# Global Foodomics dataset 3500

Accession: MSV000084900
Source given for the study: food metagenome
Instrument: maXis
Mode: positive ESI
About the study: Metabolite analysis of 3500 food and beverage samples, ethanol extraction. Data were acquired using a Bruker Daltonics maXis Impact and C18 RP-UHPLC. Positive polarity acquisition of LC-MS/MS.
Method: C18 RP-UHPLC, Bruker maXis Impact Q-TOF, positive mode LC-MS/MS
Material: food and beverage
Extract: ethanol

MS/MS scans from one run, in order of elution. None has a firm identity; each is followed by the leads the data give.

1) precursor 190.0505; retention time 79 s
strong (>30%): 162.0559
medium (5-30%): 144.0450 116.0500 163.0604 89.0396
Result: [M+H]+ of C10H7NO3, probably Kynurenic acid, O=C(O)c1cc(=O)c2ccccc2[nH]1.
Structure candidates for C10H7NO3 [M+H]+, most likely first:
Kynurenic acid, O=C(O)c1cc(=O)c2ccccc2[nH]1, p=0.80
8-hydroxy-2-quinolinecarboxylic acid, O=C(O)c1ccc2cccc(O)c2n1, p=0.05
something else, p=0.15
Fragment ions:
m/z 89.0396 C7H5+
m/z 116.0500 C8H6N+ (C2H2O3 lost)
m/z 144.0450 C9H6NO+ (CH2O2 lost)
m/z 162.0559 C9H8NO2+ (CO lost)

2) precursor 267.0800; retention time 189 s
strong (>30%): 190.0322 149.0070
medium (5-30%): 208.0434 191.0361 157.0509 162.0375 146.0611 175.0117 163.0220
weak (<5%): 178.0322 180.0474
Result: Tentative composition C12H15N2O3S+.
Fragment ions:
m/z 146.0611 C9H8NO+
m/z 149.0070 C8H5OS+
m/z 162.0375 C9H8NS+
m/z 163.0220 C9H7OS+
m/z 178.0322 C9H8NOS+ (C3H7NO2 lost)
m/z 190.0322 C10H8NOS+ (C2H7NO2 lost)
m/z 208.0434 C10H10NO2S+ (C2H5NO lost)

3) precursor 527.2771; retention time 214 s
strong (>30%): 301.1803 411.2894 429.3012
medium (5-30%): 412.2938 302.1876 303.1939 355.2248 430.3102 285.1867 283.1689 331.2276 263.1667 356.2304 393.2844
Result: Likely formula C27H43O8P ([M+H]+, ion C27H44O8P+).
Fragment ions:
m/z 263.1667 C16H23O3+
m/z 283.1689 C12H28O5P+
m/z 285.1867 C19H25O2+
m/z 302.1876 C19H26O3+•
m/z 331.2276 C21H31O3+
m/z 355.2248 C16H36O6P+
m/z 429.3012 C27H41O4+ (H3PO4 lost)
m/z 430.3102 C27H42O4+•
